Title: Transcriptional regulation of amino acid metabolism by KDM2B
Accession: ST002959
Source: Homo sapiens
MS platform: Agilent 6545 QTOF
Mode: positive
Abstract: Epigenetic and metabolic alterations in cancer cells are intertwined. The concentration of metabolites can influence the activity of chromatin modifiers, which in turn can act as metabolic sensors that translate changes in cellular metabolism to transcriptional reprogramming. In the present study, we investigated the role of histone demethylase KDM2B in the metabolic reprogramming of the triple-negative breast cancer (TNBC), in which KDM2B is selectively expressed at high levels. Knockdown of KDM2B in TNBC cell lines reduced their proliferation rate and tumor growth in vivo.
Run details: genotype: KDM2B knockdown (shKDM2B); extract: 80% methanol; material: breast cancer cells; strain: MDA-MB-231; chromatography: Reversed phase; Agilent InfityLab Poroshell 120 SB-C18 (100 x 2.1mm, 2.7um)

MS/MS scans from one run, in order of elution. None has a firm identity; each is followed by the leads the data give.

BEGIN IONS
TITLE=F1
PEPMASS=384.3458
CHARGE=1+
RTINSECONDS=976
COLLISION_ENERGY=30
57.071 90 C4H9+
69.071 63 C5H9+
71.086 67 C5H11+
75.027 77
83.086 100 C6H11+
95.016 77
97.102 97 C7H13+
109.102 63 C8H13+
111.117 58 C8H15+
338.344 71 C22H44NO+ loss of CH2O2
END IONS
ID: Likely formula C23H45NO3 ([M+H]+, ion C23H46NO3+).

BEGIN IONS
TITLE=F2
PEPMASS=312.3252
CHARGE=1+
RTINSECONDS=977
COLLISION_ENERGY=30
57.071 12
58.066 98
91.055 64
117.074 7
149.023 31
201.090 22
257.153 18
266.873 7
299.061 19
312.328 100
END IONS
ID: Ion formula probably C20H42NO+. The call may need more than this one scan.

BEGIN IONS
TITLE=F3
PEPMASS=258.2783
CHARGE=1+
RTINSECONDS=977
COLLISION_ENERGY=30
57.071 5 C4H9+
58.066 22 C3H8N+
62.061 4 C2H8NO+
69.071 5 C5H9+
81.071 5 C6H9+
95.086 6 C7H11+
163.148 7
226.180 26
240.269 5 C16H34N+ loss of H2O
258.280 100 precursor
END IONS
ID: Ion formula C16H36NO+; adduct and structure open.
